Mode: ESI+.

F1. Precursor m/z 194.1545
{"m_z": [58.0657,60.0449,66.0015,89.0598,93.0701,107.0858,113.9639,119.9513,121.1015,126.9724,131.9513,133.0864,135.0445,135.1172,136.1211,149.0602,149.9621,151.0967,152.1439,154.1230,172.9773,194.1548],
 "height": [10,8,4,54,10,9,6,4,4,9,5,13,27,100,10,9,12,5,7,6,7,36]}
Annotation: Likely formula C12H19NO ([M+H]+, ion C12H20NO+). A better scan would help confirm this. RT = 373 s.
Fragment ions: 194.1548 = C12H20NO+ (precursor); 154.1230 = C9H16NO+ loss of C3H4; 152.1439 = C10H18N+ loss of C2H2O; 135.1172 = C10H15+ loss of C2H5NO; 121.1015 = C9H13+ loss of C3H7NO; 107.0858 = C8H11+ loss of C4H9NO; 93.0701 = C7H9+; 60.0449 = C2H6NO+; 58.0657 = C3H8N+

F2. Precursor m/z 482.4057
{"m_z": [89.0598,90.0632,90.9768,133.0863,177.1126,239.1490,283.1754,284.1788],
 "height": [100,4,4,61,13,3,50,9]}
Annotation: Likely formula C25H52O7 ([M+NH4]+, ion C25H56NO7+). Likely class: Organooxygen compounds. RT = 374 s.
Structure candidates for C25H52O7 [M+NH4]+, most likely first: CCCCCCCCCCCCCOCCOCCOCCOCCOCCOCCO (0.27); CCCCCCCCCCCC(C)OCCOCCOCCOCCOCCOCCO (in silico) (0.08); not listed (0.65)
Fragment ions: 283.1754 = C12H27O7+

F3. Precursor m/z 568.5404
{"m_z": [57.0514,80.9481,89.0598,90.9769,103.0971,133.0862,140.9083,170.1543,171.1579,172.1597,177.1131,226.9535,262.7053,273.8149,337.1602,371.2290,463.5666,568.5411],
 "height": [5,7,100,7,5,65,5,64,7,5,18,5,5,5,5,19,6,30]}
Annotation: By mass alone: 170.1543 C10H20NO+, 133.0862 C6H13O3+, 89.0598 C4H9O2+. Possible markers: 133.0862 (polyethylene glycol unit), 89.0598 (polyethylene glycol unit). Formula: undetermined. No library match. RT = 370 s

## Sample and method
Organism: Mus musculus
Instrument: Q Exactive
Treatment: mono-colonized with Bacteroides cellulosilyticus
Material: feces
Study: Mono-Colonized GF Reporter Mice
Repository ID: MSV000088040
